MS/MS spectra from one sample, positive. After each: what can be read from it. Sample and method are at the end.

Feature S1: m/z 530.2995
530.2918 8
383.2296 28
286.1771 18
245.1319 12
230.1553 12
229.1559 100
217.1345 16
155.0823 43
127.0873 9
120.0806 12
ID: [M+H]+ of C27H39N5O6; a weak lead is CCC(C)C(NC(=O)C1CCCN1C(=O)CNC(=O)C1CCCN1C(=O)C(N)Cc1ccccc1)C(=O)O or something close to it. Class: Polypeptides. Confidence 0.52. Elutes at 157 s.
Chance of each structure for C27H39N5O6 [M+H]+: CCC(C)C(NC(=O)C1CCCN1C(=O)CNC(=O)C1CCCN1C(=O)C(N)Cc1ccccc1)C(=O)O, p=36% | CC(C)CC(NC(=O)C1CCCN1C(=O)CNC(=O)C1CCCN1C(=O)C(N)Cc1ccccc1)C(=O)O (in silico), p=8% | CCC(C)C(NC(=O)C1CCCN1C(=O)C(Cc1ccccc1)NC(=O)C1CCCN1C(=O)CN)C(=O)O, p=4% | other, p=52%
Peak formulas, by exact mass: 120.0806 = C8H10N+ | 127.0873 = C6H11N2O+ | 155.0823 = C7H11N2O2+ | 217.1345 = C13H17N2O+ | 230.1553 = C15H20NO+ | 245.1319 = C19H17+ | 530.2918 = C27H40N5O6+ precursor

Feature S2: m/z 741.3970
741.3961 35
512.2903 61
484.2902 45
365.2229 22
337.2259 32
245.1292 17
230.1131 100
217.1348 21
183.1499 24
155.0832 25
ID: [M+H]+ of C36H52N8O9; a weak lead is CCC(C)C(NC(=O)C1CCCN1C(=O)CNC(=O)C1CCCN1C(=O)C(N)Cc1ccccc1)C(=O)N1CCCC1C(=O)NC(CC(N)=O)C(=O)O or something close to it. Confidence 0.54. Elutes at 159 s.
Chance of each structure for C36H52N8O9 [M+H]+: CCC(C)C(NC(=O)C1CCCN1C(=O)CNC(=O)C1CCCN1C(=O)C(N)Cc1ccccc1)C(=O)N1CCCC1C(=O)NC(CC(N)=O)C(=O)O, p=54% | CC(C)CC(NC(=O)C1CCCN1C(=O)CNC(=O)C1CCCN1C(=O)C(N)Cc1ccccc1)C(=O)N1CCCC1C(=O)NC(CC(N)=O)C(=O)O (in silico), p=3% | other, p=43%
Peak formulas, by exact mass: 155.0832 = C7H11N2O2+ | 183.1499 = C10H19N2O+ | 217.1348 = C13H17N2O+ | 741.3961 = C36H53N8O9+ precursor

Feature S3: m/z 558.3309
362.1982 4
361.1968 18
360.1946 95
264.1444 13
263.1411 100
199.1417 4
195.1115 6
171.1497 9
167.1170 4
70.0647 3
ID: [M+H]+ of C29H43N5O6; probably CC(C)C(N)C(=O)NC(C(=O)N1CCCC1C(=O)N1CCCC1C(=O)NC(Cc1ccccc1)C(=O)O)C(C)C or a near isomer. Class: Polypeptides. Confidence 0.79. Elutes at 159 s.
Chance of each structure for C29H43N5O6 [M+H]+: CC(C)C(N)C(=O)NC(C(=O)N1CCCC1C(=O)N1CCCC1C(=O)NC(Cc1ccccc1)C(=O)O)C(C)C, p=79% | other, p=21%
Peak formulas, by exact mass: 167.1170 = C9H15N2O+ | 171.1497 = C9H19N2O+ | 360.1946 = C19H26N3O4+ (loss of C10H18N2O2)

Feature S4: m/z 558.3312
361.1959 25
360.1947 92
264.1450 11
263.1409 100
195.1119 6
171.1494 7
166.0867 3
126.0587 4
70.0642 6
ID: [M+H]+ of C29H43N5O6; probably CC(C)C(N)C(=O)NC(C(=O)N1CCCC1C(=O)N1CCCC1C(=O)NC(Cc1ccccc1)C(=O)O)C(C)C or a near isomer. Class: Polypeptides. Confidence 0.78. Elutes at 161 s.
Chance of each structure for C29H43N5O6 [M+H]+: CC(C)C(N)C(=O)NC(C(=O)N1CCCC1C(=O)N1CCCC1C(=O)NC(Cc1ccccc1)C(=O)O)C(C)C, p=78% | other, p=22%
Peak formulas, by exact mass: 70.0642 = C4H8N+ | 171.1494 = C9H19N2O+ | 195.1119 = C10H15N2O2+ | 360.1947 = C19H26N3O4+ (loss of C10H18N2O2)

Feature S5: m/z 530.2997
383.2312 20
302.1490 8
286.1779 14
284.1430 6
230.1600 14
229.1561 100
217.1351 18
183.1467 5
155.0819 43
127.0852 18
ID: [M+H]+ of C27H39N5O6; a weak lead is CCC(C)C(NC(=O)C1CCCN1C(=O)CNC(=O)C1CCCN1C(=O)C(N)Cc1ccccc1)C(=O)O or something close to it. Class: Polypeptides. Confidence 0.52. Elutes at 163 s.
Chance of each structure for C27H39N5O6 [M+H]+: CCC(C)C(NC(=O)C1CCCN1C(=O)CNC(=O)C1CCCN1C(=O)C(N)Cc1ccccc1)C(=O)O, p=36% | CC(C)CC(NC(=O)C1CCCN1C(=O)CNC(=O)C1CCCN1C(=O)C(N)Cc1ccccc1)C(=O)O (in silico), p=8% | CCC(C)C(NC(=O)C1CCCN1C(=O)C(Cc1ccccc1)NC(=O)C1CCCN1C(=O)CN)C(=O)O, p=4% | other, p=52%
Peak formulas, by exact mass: 155.0819 = C7H11N2O2+ | 217.1351 = C13H17N2O+ | 284.1430 = C21H18N+

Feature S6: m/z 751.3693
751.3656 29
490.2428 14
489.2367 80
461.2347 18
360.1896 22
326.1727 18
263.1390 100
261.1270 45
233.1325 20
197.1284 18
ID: [M+H]+ of C38H50N6O10; probably CC(C)C(NC(=O)C1CCCN1C(=O)C(N)Cc1ccc(O)cc1)C(=O)NC(CCC(=O)O)C(=O)N1CCCC1C(=O)NC(Cc1ccccc1)C(=O)O or a near isomer. Class: Carboxylic acids and derivatives. A better scan would help confirm this. Confidence 0.70. Elutes at 166 s.
Chance of each structure for C38H50N6O10 [M+H]+: CC(C)C(NC(=O)C1CCCN1C(=O)C(N)Cc1ccc(O)cc1)C(=O)NC(CCC(=O)O)C(=O)N1CCCC1C(=O)NC(Cc1ccccc1)C(=O)O, p=70% | other, p=30%
Peak formulas, by exact mass: 197.1284 = C10H17N2O2+ | 233.1325 = C18H17+ | 261.1270 = C19H17O+ | 263.1390 = C14H19N2O3+ | 751.3656 = C38H51N6O10+ precursor

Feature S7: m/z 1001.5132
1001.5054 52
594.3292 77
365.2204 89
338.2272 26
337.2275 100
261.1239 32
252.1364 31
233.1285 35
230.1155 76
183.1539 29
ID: [M+H]+ of C50H68N10O12; a weak lead is CCC(C)C(NC(=O)C1CCCN1C(=O)CNC(=O)C1CCCN1C(=O)C(Cc1ccccc1)NC(=O)C1CCCN1C(=O)C(N)Cc1ccc(O)cc1)C(=O)N1CCCC1C(=O)NC(CC(N)=O)C(=O)O or something close to it. A better scan would help confirm this. Confidence 0.50. Elutes at 168 s.
Chance of each structure for C50H68N10O12 [M+H]+: CCC(C)C(NC(=O)C1CCCN1C(=O)CNC(=O)C1CCCN1C(=O)C(Cc1ccccc1)NC(=O)C1CCCN1C(=O)C(N)Cc1ccc(O)cc1)C(=O)N1CCCC1C(=O)NC(CC(N)=O)C(=O)O, p=24% | other, p=76%
Peak formulas, by exact mass: 233.1285 = C13H17N2O2+ | 1001.5054 = C50H69N10O12+ precursor

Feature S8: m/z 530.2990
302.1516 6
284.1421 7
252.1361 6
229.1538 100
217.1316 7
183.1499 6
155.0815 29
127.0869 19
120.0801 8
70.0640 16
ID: [M+H]+ of C27H39N5O6; a weak lead is CCC(C)C(NC(=O)C1CCCN1C(=O)CNC(=O)C1CCCN1C(=O)C(N)Cc1ccccc1)C(=O)O or something close to it. Class: Polypeptides. A better scan would help confirm this. Confidence 0.52. Elutes at 174 s.
Chance of each structure for C27H39N5O6 [M+H]+: CCC(C)C(NC(=O)C1CCCN1C(=O)CNC(=O)C1CCCN1C(=O)C(N)Cc1ccccc1)C(=O)O, p=29% | CC(C)CC(NC(=O)C1CCCN1C(=O)CNC(=O)C1CCCN1C(=O)C(N)Cc1ccccc1)C(=O)O (in silico), p=7% | CCC(C)C(NC(=O)C1CCCN1C(=O)C(Cc1ccccc1)NC(=O)C1CCCN1C(=O)CN)C(=O)O, p=3% | other, p=61%
Peak formulas, by exact mass: 70.0640 = C4H8N+ | 120.0801 = C8H10N+ | 127.0869 = C6H11N2O+ | 155.0815 = C7H11N2O2+ | 183.1499 = C10H19N2O+ | 229.1538 = C11H21N2O3+ | 302.1516 = C16H20N3O3+

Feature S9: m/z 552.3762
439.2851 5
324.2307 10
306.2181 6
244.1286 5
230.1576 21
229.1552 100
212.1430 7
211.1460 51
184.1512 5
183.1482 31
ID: Ion C28H50N5O6+, likely [M+H]+ of C28H49N5O6; structure open. Confidence 0.78. Elutes at 176 s.
Chance of each structure for C28H49N5O6 [M+H]+: CC(C)CC(N)C(=O)N1CCCC1C(=O)NC(CC(C)C)C(=O)N1CCCC1C(=O)NC(CC(C)C)C(=O)O, p=15% | CCC(C)C(N)C(=O)N1CCCC1C(=O)NC(C(=O)N1CCCC1C(=O)NC(C(=O)O)C(C)CC)C(C)CC (in silico), p=3% | other, p=82%
Peak formulas, by exact mass: 183.1482 = C10H19N2O+ | 212.1430 = C15H18N+ | 229.1552 = C11H21N2O3+ | 244.1286 = C10H18N3O4+ | 306.2181 = C17H28N3O2+ | 324.2307 = C17H30N3O3+

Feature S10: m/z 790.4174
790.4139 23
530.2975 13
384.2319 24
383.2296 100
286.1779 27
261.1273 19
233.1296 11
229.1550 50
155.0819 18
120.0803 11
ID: [M+H]+ of C41H55N7O9; a weak lead is CCC(C)C(NC(=O)C1CCCN1C(=O)CNC(=O)C1CCCN1C(=O)C(Cc1ccccc1)NC(=O)C1CCCN1C(=O)C(N)Cc1ccc(O)cc1)C(=O)O or something close to it. Confidence 0.70. Elutes at 178 s.
Chance of each structure for C41H55N7O9 [M+H]+: CCC(C)C(NC(=O)C1CCCN1C(=O)CNC(=O)C1CCCN1C(=O)C(Cc1ccccc1)NC(=O)C1CCCN1C(=O)C(N)Cc1ccc(O)cc1)C(=O)O, p=70% | other, p=30%
Peak formulas, by exact mass: 120.0803 = C8H10N+ | 155.0819 = C7H11N2O2+ | 229.1550 = C11H21N2O3+ | 233.1296 = C13H17N2O2+ | 261.1273 = C19H17O+ | 790.4139 = C41H56N7O9+ precursor

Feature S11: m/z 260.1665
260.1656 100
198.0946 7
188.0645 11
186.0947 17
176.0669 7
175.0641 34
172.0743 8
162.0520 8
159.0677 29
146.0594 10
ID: Probably not a sample metabolite as such: calcium adduct ion, CaC15H26N+. Confidence 0.70. Elutes at 182 s.

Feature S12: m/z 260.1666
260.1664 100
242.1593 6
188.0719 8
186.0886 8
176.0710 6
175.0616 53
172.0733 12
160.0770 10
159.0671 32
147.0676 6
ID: Probably not a sample metabolite as such: calcium adduct ion, CaC15H26N+. Confidence 0.70. Elutes at 184 s.

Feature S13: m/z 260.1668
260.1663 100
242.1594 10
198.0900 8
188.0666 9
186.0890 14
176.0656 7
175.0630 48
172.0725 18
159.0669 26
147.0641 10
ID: Probably not a sample metabolite as such: calcium adduct ion, CaC15H26N+. Confidence 0.70. Elutes at 186 s.

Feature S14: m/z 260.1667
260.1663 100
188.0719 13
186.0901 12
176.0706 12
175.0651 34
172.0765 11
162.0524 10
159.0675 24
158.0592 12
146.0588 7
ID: Probably not a sample metabolite as such: calcium adduct ion, CaC15H26N+. Confidence 0.70. Elutes at 192 s.

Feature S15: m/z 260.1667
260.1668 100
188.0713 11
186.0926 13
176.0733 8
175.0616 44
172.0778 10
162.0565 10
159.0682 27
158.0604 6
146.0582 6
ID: Probably not a sample metabolite as such: calcium adduct ion, CaC15H26N+. Confidence 0.70. Elutes at 197 s.

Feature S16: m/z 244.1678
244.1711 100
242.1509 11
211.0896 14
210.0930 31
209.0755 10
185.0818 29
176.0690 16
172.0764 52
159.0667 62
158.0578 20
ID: Tentative composition C16H22NO+. Elutes at 197 s.

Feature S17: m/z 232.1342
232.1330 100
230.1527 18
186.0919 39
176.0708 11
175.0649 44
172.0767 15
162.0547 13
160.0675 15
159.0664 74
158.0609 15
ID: Ion C14H18NO2+, likely [M+H]+ of C14H17NO2; structure open. A better scan would help confirm this. Confidence 0.93. Elutes at 199 s.
Chance of each structure for C14H17NO2 [M+H]+: 1-hydroxy-2-pentylquinolin-4-one, CCCCCc1cc(=O)c2ccccc2n1O, p=45% | other, p=55%
Peak formulas, by exact mass: 158.0609 = C10H8NO+ (loss of C4H10O) | 162.0547 = C9H8NO2+ (loss of C5H10) | 172.0767 = C11H10NO+ (loss of C3H8O) | 186.0919 = C12H12NO+ (loss of C2H6O) | 232.1330 = C14H18NO2+ precursor

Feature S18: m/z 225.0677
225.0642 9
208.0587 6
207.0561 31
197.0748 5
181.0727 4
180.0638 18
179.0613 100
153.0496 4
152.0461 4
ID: Tentatively phenazine-1-carboxylic acid, O=C(O)c1cccc2nc3ccccc3nc12 (C13H8N2O2, [M+H]+). A better scan would help confirm this. Confidence 0.64. Elutes at 201 s.
Chance of each structure for C13H8N2O2 [M+H]+: phenazine-1-carboxylic acid, O=C(O)c1cccc2nc3ccccc3nc12, p=64% | other, p=36%
Peak formulas, by exact mass: 179.0613 = C12H7N2+ (loss of CH2O2) | 207.0561 = C13H7N2O+ (loss of H2O) | 225.0642 = C13H9N2O2+ precursor

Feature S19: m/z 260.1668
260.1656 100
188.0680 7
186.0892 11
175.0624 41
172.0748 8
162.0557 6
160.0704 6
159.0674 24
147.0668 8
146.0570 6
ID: Probably not a sample metabolite as such: calcium adduct ion, CaC15H26N+. Confidence 0.70. Elutes at 203 s.

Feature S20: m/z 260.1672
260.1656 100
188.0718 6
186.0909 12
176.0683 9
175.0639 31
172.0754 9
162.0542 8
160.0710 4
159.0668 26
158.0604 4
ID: Probably not a sample metabolite as such: calcium adduct ion, CaC15H26N+. Confidence 0.70. Elutes at 205 s.

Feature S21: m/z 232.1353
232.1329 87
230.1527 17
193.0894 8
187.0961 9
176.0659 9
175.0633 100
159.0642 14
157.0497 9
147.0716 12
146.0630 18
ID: Ion C14H18NO2+, likely [M+H]+ of C14H17NO2; structure open. A better scan would help confirm this. Confidence 0.72. Elutes at 206 s.
Chance of each structure for C14H17NO2 [M+H]+: 3-hydroxy-2-pentyl-1H-quinolin-4-one, CCCCCc1nc2ccccc2c(O)c1O (in silico), p=13% | other, p=87%

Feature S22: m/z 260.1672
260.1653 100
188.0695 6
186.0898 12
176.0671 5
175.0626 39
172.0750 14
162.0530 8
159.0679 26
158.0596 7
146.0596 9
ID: Probably not a sample metabolite as such: calcium adduct ion, CaC15H26N+. Confidence 0.70. Elutes at 207 s.

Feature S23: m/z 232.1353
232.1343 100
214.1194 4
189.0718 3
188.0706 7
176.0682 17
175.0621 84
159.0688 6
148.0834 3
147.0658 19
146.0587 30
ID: Ion C14H18NO2+, likely [M+H]+ of C14H17NO2; structure open. Class: Quinolines and derivatives. Confidence 0.88. Elutes at 207 s.
Chance of each structure for C14H17NO2 [M+H]+: 3-hydroxy-2-pentyl-1H-quinolin-4-one, CCCCCc1nc2ccccc2c(O)c1O (in silico), p=14% | other, p=86%
Peak formulas, by exact mass: 146.0587 = C9H8NO+ (loss of C5H10O) | 188.0706 = C11H10NO2+ (loss of C3H8) | 232.1343 = C14H18NO2+ precursor

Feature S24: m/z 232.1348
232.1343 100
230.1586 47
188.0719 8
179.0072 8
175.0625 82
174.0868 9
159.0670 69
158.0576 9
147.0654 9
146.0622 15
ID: Ion C14H18NO2+, likely [M+H]+ of C14H17NO2; structure open. Confidence 0.78. Elutes at 209 s.
Peak formulas, by exact mass: 188.0719 = C11H10NO2+ (loss of C3H8) | 232.1343 = C14H18NO2+ precursor

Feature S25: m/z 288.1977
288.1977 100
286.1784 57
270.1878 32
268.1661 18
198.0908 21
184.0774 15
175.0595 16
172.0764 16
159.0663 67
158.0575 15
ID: Composition C18H26NO2+; not identified further. Elutes at 212 s.

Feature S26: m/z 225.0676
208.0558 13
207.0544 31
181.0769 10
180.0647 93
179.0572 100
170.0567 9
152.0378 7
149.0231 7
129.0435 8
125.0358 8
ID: Composition C13H9N2O2+; not identified further. A better scan would help confirm this. Much of the strong signal is not assigned to this ion. Elutes at 212 s.

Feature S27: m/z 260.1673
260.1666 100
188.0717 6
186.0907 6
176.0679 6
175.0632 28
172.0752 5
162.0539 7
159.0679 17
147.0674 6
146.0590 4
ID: Probably not a sample metabolite as such: calcium adduct ion, CaC15H26N+. Confidence 0.70. Elutes at 213 s.

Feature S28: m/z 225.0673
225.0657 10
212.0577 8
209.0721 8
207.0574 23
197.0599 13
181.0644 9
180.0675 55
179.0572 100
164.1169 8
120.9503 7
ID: Composition C13H9N2O2+; not identified further. A better scan would help confirm this. Elutes at 214 s.

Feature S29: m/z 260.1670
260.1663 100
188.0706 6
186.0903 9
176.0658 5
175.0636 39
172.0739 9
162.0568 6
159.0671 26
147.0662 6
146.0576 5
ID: Probably not a sample metabolite as such: calcium adduct ion, CaC15H26N+. Confidence 0.70. Elutes at 215 s.

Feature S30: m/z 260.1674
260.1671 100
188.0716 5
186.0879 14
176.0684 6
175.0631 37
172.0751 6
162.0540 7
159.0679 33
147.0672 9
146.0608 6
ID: Probably not a sample metabolite as such: calcium adduct ion, CaC15H26N+. Confidence 0.70. Elutes at 218 s.

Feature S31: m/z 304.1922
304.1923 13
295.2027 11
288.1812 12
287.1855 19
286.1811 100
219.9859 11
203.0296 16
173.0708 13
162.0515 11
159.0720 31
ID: Tentative composition C18H26NO3+. Elutes at 220 s.

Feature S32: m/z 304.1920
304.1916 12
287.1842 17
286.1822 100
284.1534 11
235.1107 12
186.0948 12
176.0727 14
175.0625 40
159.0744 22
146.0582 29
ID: Tentative composition C18H26NO3+. Confidence 0.59. Elutes at 222 s.
Peak formulas, by exact mass: 146.0582 = C9H8NO+ (loss of C9H18O2) | 286.1822 = C18H24NO2+ (loss of H2O) | 304.1916 = C18H26NO3+ precursor

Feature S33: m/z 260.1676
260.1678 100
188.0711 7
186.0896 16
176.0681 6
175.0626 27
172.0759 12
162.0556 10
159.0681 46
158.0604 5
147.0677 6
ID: Probably not a sample metabolite as such: calcium adduct ion, CaC15H26N+. Confidence 0.70. Elutes at 224 s.

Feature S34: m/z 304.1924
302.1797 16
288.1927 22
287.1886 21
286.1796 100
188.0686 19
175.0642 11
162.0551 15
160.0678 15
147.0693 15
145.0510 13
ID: Composition C18H26NO3+; not identified further. Class: Quinolines and derivatives. A better scan would help confirm this. Confidence 0.90. Elutes at 224 s.
Peak formulas, by exact mass: 162.0551 = C9H8NO2+ (loss of C9H18O) | 188.0686 = C11H10NO2+ (loss of C7H16O) | 286.1796 = C18H24NO2+ (loss of H2O)

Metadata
Source: Pseudomonas aeruginosa
Acquired on: microTOF LC
Strain: PA14
Genotype: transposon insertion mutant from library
Extract: ethyl acetate/methanol
Study: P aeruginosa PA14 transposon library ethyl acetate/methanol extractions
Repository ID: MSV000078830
